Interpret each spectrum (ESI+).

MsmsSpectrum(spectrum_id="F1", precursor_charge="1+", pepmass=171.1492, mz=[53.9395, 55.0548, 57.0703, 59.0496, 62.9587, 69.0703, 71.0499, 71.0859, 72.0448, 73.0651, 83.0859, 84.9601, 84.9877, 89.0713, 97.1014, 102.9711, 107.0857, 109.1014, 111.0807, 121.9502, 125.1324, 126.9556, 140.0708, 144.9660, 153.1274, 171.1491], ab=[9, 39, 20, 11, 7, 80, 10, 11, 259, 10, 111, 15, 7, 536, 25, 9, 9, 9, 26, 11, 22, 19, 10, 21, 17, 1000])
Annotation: Tentatively 3-Cyclohexyl-1,1-dimethylurea, CN(C)C(=O)NC1CCCCC1 (C9H18N2O, [M+H]+). Estimated probability 0.62. Retention 9.5 min.
Fragment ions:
55.0548: C4H7+
69.0703: C5H9+
72.0448: C3H6NO+ loss of C6H13N
83.0859: C6H11+ loss of C3H8N2O
89.0713: C3H9N2O+ loss of C6H10
97.1014: C7H13+ loss of C2H6N2O
111.0807: C7H11O+ loss of C2H8N2
171.1491: C9H19N2O+ (precursor)
Structure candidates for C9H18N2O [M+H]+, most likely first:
3-Cyclohexyl-1,1-dimethylurea, CN(C)C(=O)NC1CCCCC1 (0.62)
other (0.38)

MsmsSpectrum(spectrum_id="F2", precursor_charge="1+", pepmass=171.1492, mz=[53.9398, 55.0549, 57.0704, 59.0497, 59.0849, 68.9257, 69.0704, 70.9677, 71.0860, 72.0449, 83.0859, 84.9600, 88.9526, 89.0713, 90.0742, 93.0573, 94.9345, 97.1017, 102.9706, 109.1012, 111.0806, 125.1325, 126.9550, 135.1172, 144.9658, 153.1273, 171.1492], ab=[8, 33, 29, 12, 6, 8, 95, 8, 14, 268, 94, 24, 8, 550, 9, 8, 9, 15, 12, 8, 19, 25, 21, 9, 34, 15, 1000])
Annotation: Tentatively 3-Cyclohexyl-1,1-dimethylurea, CN(C)C(=O)NC1CCCCC1 (C9H18N2O, [M+H]+). Estimated probability 0.62. Retention 9.6 min.
Fragment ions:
55.0549: C4H7+
57.0704: C4H9+
69.0704: C5H9+
72.0449: C3H6NO+ loss of C6H13N
83.0859: C6H11+ loss of C3H8N2O
89.0713: C3H9N2O+ loss of C6H10
171.1492: C9H19N2O+ (precursor)
Structure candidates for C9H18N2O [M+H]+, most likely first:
3-Cyclohexyl-1,1-dimethylurea, CN(C)C(=O)NC1CCCCC1 (0.62)
other (0.38)

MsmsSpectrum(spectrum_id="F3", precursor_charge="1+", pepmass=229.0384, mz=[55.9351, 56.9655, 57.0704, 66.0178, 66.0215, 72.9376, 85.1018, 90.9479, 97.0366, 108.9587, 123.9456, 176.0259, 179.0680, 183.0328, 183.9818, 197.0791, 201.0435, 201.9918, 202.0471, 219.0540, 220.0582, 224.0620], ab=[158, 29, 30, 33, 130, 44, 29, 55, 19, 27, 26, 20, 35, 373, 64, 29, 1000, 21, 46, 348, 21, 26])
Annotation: Likely iron adduct ion: FeC6H13N4O2+. Estimated probability 0.62. Retention 9.5 min.

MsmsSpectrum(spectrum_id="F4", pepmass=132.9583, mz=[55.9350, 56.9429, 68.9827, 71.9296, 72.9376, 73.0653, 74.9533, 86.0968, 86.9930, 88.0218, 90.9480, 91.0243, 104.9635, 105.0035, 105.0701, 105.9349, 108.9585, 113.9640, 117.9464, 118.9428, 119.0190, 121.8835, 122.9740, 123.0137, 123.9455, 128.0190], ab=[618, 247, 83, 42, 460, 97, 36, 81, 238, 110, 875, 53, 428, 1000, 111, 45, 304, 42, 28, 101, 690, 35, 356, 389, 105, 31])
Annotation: Reads as inorganic or metal-containing ion. This scan alone may not settle the call. Estimated probability 0.78. Retention 9.6 min.

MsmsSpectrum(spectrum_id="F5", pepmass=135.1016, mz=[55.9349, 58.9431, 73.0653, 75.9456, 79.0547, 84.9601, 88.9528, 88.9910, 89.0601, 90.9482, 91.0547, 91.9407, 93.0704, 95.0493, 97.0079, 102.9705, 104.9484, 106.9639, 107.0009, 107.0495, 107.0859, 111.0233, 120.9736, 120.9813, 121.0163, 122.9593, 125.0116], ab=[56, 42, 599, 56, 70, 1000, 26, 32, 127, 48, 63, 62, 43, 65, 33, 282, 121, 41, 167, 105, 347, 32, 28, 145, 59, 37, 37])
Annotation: Ion formula C6H15O3+; adduct and structure open. Much of the strong signal is not assigned to this ion. Retention 9.5 min.

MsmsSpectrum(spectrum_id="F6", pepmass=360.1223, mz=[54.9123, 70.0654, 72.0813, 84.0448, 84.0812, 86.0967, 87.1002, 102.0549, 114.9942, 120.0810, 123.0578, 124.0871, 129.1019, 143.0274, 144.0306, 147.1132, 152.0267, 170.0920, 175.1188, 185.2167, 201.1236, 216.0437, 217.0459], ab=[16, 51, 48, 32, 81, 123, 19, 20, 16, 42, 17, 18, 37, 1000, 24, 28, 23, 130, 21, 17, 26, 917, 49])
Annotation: By mass alone: 86.0967 C5H12N+, 84.0812 C5H10N+, 70.0654 C4H8N+. Candidate ion formulas, none certain: C14H22N3O6S+ (score 0.48, explains 77%). Retention 9.5 min.

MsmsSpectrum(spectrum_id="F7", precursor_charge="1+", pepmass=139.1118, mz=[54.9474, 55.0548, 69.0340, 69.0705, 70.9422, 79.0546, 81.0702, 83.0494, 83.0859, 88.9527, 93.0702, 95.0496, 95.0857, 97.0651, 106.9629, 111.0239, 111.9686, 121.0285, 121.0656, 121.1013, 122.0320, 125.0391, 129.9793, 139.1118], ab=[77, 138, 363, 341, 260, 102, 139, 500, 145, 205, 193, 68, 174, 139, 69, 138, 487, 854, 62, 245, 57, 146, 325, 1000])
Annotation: Ion formula C9H15O+; adduct and structure open. Estimated probability 1.00. Retention 9.5 min.
Fragment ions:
55.0548: C4H7+ loss of C5H8O
69.0340: C4H5O+ loss of C5H10
69.0705: C5H9+ loss of C4H6O
79.0546: C6H7+ loss of C3H8O
81.0702: C6H9+ loss of C3H6O
83.0494: C5H7O+ loss of C4H8
83.0859: C6H11+ loss of C3H4O
93.0702: C7H9+ loss of C2H6O
95.0496: C6H7O+ loss of C3H8
95.0857: C7H11+ loss of C2H4O
97.0651: C6H9O+ loss of C3H6
121.1013: C9H13+ loss of H2O
139.1118: C9H15O+ (precursor)

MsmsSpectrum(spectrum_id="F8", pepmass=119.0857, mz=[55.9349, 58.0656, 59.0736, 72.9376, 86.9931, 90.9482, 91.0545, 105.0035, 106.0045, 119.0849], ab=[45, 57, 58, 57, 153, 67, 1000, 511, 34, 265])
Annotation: Best ion formula, uncertain: C9H11+. Possibly formed in the source. Estimated probability 0.63. Retention 9.5 min.
Fragment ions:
91.0545: C7H7+ loss of C2H4
119.0849: C9H11+ (precursor)

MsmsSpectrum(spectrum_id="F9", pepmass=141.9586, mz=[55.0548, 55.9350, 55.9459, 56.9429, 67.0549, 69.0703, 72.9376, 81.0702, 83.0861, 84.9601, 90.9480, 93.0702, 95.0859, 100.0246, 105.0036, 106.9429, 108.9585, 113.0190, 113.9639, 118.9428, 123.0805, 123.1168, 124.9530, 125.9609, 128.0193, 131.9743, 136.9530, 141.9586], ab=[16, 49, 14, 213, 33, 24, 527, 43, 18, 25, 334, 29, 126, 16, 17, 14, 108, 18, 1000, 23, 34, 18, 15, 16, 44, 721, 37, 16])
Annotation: Likely iron adduct ion: FeC3H4NO2+. Estimated probability 0.93. Retention 9.6 min.

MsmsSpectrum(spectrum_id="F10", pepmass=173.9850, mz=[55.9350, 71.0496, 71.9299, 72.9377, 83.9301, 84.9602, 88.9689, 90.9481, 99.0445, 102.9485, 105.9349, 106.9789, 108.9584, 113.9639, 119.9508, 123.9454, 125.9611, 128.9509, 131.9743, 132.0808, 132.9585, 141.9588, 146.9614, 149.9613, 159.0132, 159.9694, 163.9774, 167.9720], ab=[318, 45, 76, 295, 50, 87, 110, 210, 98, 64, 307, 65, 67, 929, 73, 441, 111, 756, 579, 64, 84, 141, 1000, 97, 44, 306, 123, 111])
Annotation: Reads as inorganic or metal-containing ion. Estimated probability 0.80. Retention 9.5 min.

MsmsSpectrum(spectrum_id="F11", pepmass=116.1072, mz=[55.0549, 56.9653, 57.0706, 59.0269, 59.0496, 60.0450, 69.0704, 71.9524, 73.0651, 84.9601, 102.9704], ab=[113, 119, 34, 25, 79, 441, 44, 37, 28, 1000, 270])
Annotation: Best ion formula, uncertain: C6H14NO+. Much of the strong signal is not assigned to this ion. Retention 9.5 min.

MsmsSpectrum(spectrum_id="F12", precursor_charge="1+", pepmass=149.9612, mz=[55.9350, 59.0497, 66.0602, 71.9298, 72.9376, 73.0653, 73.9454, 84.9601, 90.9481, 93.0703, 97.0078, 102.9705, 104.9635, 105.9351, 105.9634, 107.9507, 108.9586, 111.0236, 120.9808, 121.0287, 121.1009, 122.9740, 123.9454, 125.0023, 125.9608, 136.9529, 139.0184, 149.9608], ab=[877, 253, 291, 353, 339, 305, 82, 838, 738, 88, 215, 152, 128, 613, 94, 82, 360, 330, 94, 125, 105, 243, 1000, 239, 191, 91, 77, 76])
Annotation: Reads as inorganic or metal-containing ion. Estimated probability 0.80. Retention 9.5 min.

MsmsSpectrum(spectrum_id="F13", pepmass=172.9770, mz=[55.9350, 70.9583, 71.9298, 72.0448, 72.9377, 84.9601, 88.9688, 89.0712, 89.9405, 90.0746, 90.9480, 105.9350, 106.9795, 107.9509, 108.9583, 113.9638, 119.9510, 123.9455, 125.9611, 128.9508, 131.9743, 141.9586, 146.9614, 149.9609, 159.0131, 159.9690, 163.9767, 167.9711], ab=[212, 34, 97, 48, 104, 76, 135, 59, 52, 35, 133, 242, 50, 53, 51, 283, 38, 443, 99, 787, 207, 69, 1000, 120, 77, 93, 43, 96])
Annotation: Reads as inorganic or metal-containing ion. Estimated probability 0.80. Retention 9.5 min.

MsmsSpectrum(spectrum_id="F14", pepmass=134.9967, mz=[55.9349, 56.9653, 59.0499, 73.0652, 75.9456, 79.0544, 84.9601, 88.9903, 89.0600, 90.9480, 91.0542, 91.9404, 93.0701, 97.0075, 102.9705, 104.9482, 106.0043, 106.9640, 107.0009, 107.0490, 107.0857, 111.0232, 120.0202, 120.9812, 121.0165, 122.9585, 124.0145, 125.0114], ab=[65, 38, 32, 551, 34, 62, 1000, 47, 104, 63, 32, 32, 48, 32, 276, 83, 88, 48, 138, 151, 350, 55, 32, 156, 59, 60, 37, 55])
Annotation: Reads as metal adduct ion. Estimated probability 0.83. Retention 9.5 min.

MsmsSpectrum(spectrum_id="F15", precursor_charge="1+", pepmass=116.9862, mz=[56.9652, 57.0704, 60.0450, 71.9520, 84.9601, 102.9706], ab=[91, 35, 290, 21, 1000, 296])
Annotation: Reads as inorganic or metal-containing ion. Estimated probability 0.80. Retention 9.5 min.

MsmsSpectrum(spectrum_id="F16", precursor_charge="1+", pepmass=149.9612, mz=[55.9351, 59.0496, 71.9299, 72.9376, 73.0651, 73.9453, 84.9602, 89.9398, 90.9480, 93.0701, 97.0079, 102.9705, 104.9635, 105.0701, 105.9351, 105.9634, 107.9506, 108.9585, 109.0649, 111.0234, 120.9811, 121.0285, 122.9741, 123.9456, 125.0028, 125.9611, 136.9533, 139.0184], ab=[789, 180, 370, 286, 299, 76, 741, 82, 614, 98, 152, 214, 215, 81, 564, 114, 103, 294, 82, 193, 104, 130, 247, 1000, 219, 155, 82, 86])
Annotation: Reads as inorganic or metal-containing ion. Estimated probability 0.80. Retention 9.4 min.

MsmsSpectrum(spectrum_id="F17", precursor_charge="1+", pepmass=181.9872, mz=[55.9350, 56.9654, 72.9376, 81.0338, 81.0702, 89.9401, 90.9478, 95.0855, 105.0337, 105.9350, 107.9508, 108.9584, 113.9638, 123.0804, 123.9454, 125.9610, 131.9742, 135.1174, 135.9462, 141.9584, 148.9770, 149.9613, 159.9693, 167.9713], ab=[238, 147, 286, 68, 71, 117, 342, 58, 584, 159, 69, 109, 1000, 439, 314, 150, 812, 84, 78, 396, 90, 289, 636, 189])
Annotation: Reads as inorganic or metal-containing ion. Estimated probability 0.80. Retention 9.5 min.

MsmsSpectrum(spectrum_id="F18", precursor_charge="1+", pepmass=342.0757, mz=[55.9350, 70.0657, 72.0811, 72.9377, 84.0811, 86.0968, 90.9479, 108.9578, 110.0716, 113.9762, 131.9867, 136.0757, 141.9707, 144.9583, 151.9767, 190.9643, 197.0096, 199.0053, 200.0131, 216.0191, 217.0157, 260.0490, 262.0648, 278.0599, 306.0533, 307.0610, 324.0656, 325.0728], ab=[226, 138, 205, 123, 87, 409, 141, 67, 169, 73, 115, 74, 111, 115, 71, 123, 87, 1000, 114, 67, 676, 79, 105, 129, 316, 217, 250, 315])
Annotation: Likely iron adduct ion: FeC15H21NO3Na+. Estimated probability 0.62. Retention 9.6 min.

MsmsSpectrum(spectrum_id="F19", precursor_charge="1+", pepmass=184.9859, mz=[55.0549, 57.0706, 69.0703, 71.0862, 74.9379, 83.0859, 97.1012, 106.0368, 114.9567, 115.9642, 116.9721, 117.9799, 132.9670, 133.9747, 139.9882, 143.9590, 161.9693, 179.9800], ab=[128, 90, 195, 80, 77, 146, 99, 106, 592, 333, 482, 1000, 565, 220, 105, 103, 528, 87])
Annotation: Reads as inorganic or metal-containing ion. Estimated probability 0.80. Retention 9.5 min.

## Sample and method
Sample origin: Pavona decussata
Mass spectrometer: ThermoTM Q-ExactiveTM mass spectrometer
Preparation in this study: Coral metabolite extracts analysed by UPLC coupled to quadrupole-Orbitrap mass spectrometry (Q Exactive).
Material: coral
Data set: Metabolomics of thermal stress-induced coral blenching
Accession: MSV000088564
